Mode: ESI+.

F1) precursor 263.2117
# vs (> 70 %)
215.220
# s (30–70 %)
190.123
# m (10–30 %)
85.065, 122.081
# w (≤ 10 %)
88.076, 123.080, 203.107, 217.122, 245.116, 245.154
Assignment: Best ion formula, uncertain: C16H27N2O+. Another ion of the same compound would help confirm this. tR 7.2 min.

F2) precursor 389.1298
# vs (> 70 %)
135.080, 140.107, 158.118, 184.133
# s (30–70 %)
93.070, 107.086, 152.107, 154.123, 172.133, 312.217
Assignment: Small ions: 172.133 C9H18NO2+, 158.118 C8H16NO2+, 152.107 C9H14NO+, 140.107 C8H14NO+, 135.080 C9H11O+, 107.086 C8H11+, 93.070 C7H9+. Tentative formulas, best first: C23H18FN2O3+ (85% of fragment height). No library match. tR 7.3 min.

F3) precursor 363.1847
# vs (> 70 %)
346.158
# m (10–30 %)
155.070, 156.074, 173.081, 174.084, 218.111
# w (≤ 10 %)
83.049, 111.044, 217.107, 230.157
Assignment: The ion is C16H28NO8+. What was isolated is the M+1 isotope of that ion. tR 7.6 min.

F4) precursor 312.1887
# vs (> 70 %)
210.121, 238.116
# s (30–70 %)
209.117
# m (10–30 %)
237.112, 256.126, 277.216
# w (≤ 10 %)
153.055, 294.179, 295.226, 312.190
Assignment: Best ion formula, uncertain: C17H27O5+. What was isolated is the M+1 isotope of that ion. tR 9.4 min.

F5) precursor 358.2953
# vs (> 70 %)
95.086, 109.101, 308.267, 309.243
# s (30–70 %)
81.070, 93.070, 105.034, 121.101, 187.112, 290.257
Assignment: Best ion formula, uncertain: C20H40NO4+. tR 10.8 min.
Fragment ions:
- 309.243 = C19H33O3+ (CH7NO lost)
- 187.112 = C13H15O+
- 121.101 = C9H13+
- 109.101 = C8H13+
- 105.034 = C7H5O+
- 95.086 = C7H11+
- 93.070 = C7H9+
- 81.070 = C6H9+

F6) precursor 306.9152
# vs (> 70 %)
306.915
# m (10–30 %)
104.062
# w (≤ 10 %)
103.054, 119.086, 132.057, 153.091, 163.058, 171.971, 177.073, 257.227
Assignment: Small ions: 103.054 C8H7+. Formula: undetermined. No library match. tR 10.9 min.

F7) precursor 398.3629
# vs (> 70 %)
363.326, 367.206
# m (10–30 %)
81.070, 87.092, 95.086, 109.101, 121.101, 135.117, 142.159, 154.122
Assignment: The ion is C24H48NO3+. tR 11.3 min.
Fragment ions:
- 363.326 = C24H43O2+ (H2O + NH3 lost)
- 154.122 = C9H16NO+
- 135.117 = C10H15+
- 121.101 = C9H13+
- 109.101 = C8H13+
- 95.086 = C7H11+
- 81.070 = C6H9+

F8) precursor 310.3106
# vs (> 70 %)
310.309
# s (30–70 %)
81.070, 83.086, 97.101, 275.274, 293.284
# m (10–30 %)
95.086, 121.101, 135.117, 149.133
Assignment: Likely formula C20H39NO ([M+H]+, ion C20H40NO+). tR 11.8 min.
Fragment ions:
- 310.309 = C20H40NO+ (precursor)
- 293.284 = C20H37O+ (NH3 lost)
- 275.274 = C20H35+ (H2O + NH3 lost)
- 149.133 = C11H17+
- 135.117 = C10H15+
- 121.101 = C9H13+
- 97.101 = C7H13+
- 95.086 = C7H11+
- 83.086 = C6H11+
- 81.070 = C6H9+

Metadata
Source given for the study: environmental samples
MS platform: Q Exactive
Study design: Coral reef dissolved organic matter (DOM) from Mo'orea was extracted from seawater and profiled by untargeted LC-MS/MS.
Method: Q Exactive LC-MS/MS, PPL extract
Setting: coral reef, Mo'orea
Material: seawater DOM (PPL extract)
Title: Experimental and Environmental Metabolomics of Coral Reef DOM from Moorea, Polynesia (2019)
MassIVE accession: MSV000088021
